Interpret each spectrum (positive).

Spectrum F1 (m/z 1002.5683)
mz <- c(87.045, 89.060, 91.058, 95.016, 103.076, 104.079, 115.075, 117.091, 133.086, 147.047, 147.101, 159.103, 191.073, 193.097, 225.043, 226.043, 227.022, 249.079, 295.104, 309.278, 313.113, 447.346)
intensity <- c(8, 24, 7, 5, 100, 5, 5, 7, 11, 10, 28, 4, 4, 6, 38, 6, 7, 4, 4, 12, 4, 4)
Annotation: Tentative composition C52H76N9O11+. The call may need more than this one scan. (p = 0.52). RT = 495 s.
Fragment ions: m/z 87.045 C4H7O2+; m/z 103.076 C5H11O2+; m/z 115.075 C6H11O2+; m/z 117.091 C6H13O2+; m/z 147.101 C7H15O3+; m/z 159.103 C8H15O3+

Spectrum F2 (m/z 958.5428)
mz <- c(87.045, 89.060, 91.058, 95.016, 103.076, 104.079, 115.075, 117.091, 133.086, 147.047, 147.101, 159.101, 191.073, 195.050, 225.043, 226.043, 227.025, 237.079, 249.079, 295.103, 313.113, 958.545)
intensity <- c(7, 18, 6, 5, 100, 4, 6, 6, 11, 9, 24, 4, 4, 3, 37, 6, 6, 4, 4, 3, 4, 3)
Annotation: Low-mass fragments fit 89.060 C4H9O2+, 87.045 C4H7O2+. RT = 494 s

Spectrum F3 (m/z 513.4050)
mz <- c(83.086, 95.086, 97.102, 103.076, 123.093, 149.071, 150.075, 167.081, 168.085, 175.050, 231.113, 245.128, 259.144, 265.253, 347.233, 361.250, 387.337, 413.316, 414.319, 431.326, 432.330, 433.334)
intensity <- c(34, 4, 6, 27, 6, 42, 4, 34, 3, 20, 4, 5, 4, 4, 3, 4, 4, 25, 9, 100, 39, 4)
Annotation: Tentative composition C32H53N2O3+. (p = 0.60). RT = 500 s.
Fragment ions: m/z 83.086 C6H11+; m/z 95.086 C7H11+; m/z 97.102 C7H13+; m/z 103.076 C5H11O2+; m/z 123.093 C7H11N2+; m/z 149.071 C8H9N2O+; m/z 167.081 C8H11N2O2+; m/z 175.050 C9H7N2O2+; m/z 231.113 C13H15N2O2+; m/z 245.128 C14H17N2O2+; m/z 259.144 C15H19N2O2+; m/z 413.316 C26H41N2O2+; m/z 431.326 C26H43N2O3+

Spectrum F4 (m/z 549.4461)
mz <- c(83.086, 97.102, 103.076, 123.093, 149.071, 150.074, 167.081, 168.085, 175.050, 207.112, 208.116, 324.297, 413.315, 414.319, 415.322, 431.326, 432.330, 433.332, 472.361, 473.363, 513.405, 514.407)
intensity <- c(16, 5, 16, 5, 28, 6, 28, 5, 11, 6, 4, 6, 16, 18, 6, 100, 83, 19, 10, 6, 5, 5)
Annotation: Tentative composition C29H61N2O7+. Another ion of the same compound would help confirm this. (p = 0.51). RT = 503 s.
Fragment ions: m/z 83.086 C6H11+; m/z 97.102 C7H13+; m/z 103.076 C5H11O2+; m/z 123.093 C7H11N2+; m/z 149.071 C8H9N2O+; m/z 167.081 C8H11N2O2+; m/z 207.112 C11H15N2O2+; m/z 432.330 C23H46NO6+; m/z 472.361 C26H50NO6+; m/z 514.407 C29H56NO6+

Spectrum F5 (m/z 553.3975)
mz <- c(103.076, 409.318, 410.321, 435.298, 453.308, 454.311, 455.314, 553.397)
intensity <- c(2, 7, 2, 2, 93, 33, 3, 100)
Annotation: Likely formula C32H54N2O4 ([M+Na]+, ion C32H54N2NaO4+). Another ion of the same compound would help confirm this. (p = 0.84). RT = 498 s.
Fragment ions: m/z 453.308 C26H42N2NaO3+; m/z 553.397 precursor

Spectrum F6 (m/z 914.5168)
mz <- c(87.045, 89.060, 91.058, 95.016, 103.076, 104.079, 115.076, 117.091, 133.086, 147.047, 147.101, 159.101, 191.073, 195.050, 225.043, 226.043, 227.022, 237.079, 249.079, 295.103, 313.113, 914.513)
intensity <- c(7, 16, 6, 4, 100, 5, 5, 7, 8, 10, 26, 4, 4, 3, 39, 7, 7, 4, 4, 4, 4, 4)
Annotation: Low-mass fragments fit 89.060 C4H9O2+, 87.045 C4H7O2+. RT = 497 s

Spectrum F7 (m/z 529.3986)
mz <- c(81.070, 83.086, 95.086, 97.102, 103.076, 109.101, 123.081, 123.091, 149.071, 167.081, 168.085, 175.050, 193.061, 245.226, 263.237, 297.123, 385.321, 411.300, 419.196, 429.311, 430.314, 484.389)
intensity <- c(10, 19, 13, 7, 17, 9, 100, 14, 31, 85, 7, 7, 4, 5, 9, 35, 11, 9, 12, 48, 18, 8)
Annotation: Tentative composition C32H53N2O4+. (p = 0.89). RT = 491 s.
Fragment ions: m/z 81.070 C6H9+; m/z 83.086 C6H11+; m/z 95.086 C7H11+; m/z 97.102 C7H13+; m/z 103.076 C5H11O2+; m/z 109.101 C8H13+; m/z 123.081 C8H11O+; m/z 123.091 C7H11N2+; m/z 149.071 C8H9N2O+; m/z 167.081 C8H11N2O2+; m/z 175.050 C9H7N2O2+; m/z 245.226 C18H29+; m/z 385.321 C25H41N2O+; m/z 411.300 C26H39N2O2+; m/z 429.311 C26H41N2O3+

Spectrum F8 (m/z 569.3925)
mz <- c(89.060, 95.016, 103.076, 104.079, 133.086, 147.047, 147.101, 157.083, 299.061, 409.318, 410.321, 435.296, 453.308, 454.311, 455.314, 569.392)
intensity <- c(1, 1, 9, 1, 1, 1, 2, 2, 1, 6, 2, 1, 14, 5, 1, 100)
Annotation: Tentative composition C32H54N2NaO5+. Another ion of the same compound would help confirm this. (p = 0.83). RT = 505 s.
Fragment ions: m/z 103.076 C5H11O2+; m/z 147.101 C7H15O3+; m/z 157.083 C6H14NaO3+; m/z 453.308 C26H42N2NaO3+; m/z 569.392 precursor

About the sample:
Organism: Homo sapiens
MS platform: Q Exactive
Preparation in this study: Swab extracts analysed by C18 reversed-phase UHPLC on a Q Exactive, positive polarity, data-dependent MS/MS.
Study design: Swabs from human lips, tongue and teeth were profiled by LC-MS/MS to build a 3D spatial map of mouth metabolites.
Material: mouth swab
Method: C18 RP-UHPLC, Q Exactive, positive mode
Data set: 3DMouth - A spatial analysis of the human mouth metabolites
